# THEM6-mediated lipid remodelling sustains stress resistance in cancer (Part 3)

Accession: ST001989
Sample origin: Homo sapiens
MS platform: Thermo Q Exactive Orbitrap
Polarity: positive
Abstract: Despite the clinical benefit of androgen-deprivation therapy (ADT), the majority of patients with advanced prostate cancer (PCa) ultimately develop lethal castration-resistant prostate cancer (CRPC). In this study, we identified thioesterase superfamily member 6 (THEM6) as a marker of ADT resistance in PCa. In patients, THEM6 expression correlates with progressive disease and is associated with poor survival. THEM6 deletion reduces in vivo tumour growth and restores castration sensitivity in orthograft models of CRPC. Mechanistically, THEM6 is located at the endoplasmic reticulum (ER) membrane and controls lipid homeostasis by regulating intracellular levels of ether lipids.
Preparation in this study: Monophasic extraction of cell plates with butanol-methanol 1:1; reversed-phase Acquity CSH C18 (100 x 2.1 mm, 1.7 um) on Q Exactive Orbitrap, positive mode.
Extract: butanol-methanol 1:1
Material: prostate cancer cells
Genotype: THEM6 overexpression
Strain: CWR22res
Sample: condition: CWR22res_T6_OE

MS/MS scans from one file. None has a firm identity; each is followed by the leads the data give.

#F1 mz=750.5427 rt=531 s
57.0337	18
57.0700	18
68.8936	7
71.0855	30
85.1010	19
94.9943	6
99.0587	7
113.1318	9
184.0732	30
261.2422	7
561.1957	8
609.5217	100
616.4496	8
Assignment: Ion formula probably C43H77NO7P+. Class: Glycerophospholipids. This scan alone may not settle the call.
Fragment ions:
57.0337: C3H5O+
57.0700: C4H9+
71.0855: C5H11+
85.1010: C6H13+
113.1318: C8H17+
184.0732: C5H15NO4P+
261.2422: C15H33O3+
609.5217: C41H69O3+
616.4496: C37H63NO4P+

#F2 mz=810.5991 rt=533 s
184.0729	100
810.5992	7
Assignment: Ion C46H85NO8P+, likely [M+H]+ of C46H84NO8P; structure open. This scan alone may not settle the call.
Fragment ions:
184.0729: C5H15NO4P+
810.5992: C46H85NO8P+ (precursor)

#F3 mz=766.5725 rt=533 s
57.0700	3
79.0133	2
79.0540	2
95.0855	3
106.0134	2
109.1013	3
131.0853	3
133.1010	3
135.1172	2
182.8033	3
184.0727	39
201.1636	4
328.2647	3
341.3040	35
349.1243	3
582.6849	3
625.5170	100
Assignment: Ion formula probably C44H81NO7P+. This scan alone may not settle the call.
Fragment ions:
184.0727: C5H15NO4P+
341.3040: C21H41O3+

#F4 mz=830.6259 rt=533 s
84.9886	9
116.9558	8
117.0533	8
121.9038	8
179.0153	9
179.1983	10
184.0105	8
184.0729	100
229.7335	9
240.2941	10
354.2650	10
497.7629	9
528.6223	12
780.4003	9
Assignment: Probably PC 38:2;O, C46H88NO9P, as [M+H]+.
Fragment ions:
117.0533: C5H9O3+
184.0729: C5H15NO4P+

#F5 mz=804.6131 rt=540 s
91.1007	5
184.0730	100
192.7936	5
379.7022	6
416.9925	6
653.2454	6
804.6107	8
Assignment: Ion formula probably C44H87NO9P+. This scan alone may not settle the call.
Fragment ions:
184.0730: C5H15NO4P+
804.6107: C44H87NO9P+ (precursor)

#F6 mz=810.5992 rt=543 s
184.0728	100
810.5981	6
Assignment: Ion C46H85NO8P+, likely [M+H]+ of C46H84NO8P; structure open. Class: Glycerophospholipids.
Fragment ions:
184.0728: C5H15NO4P+
810.5981: C46H85NO8P+ (precursor)

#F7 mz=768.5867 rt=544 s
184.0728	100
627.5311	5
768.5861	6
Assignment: Ion formula probably C42H84NNaO7P+.

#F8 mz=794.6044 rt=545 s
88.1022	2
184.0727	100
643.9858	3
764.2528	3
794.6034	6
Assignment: Ion C46H85NO7P+, likely [M+H]+ of C46H84NO7P; structure open. Class: Glycerophospholipids.
Fragment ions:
184.0727: C5H15NO4P+
794.6034: C46H85NO7P+ (precursor)

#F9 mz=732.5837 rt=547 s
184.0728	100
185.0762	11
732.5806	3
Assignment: Ion formula probably C41H81NO7P+.

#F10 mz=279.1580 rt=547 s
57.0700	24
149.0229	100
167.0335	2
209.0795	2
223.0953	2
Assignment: Tentatively Dibutyl phthalate, CCCCOC(=O)c1ccccc1C(=O)OCCCC or a related isomer (C16H22O4, [M+H]+). Class: Benzene and substituted derivatives.
Fragment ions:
57.0700: C4H9+
149.0229: C8H5O3+
Chance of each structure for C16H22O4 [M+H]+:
52% Dibutyl phthalate, CCCCOC(=O)c1ccccc1C(=O)OCCCC
12% Diisobutyl phthalate, CC(C)COC(=O)c1ccccc1C(=O)OCC(C)C
36% none of these

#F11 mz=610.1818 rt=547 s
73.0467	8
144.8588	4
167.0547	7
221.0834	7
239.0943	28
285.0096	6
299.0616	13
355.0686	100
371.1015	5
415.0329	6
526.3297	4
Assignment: Reads as siloxane background ion.

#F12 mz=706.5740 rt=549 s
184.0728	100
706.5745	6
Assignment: Probably PC O-31:0, C39H80NO7P, as [M+H]+. This scan alone may not settle the call.
Fragment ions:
184.0728: C5H15NO4P+
706.5745: C39H81NO7P+ (precursor)

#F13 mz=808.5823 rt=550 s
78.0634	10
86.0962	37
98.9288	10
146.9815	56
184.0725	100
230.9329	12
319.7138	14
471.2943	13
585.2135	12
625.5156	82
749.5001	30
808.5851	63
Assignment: Ion formula probably C44H84NNaO8P+. Class: Glycerophospholipids.
Fragment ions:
86.0962: C5H12N+
146.9815: C2H5NaO4P+
808.5851: C44H84NNaO8P+ (precursor)

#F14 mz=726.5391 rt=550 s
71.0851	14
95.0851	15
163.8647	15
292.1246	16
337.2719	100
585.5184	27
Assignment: Ion formula probably C39H78NNaO7P+.
Fragment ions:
71.0851: C5H11+
95.0851: C7H11+
585.5184: C37H70NaO3+

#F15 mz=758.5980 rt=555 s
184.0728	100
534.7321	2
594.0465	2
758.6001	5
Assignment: Ion formula probably C43H83NO7P+.
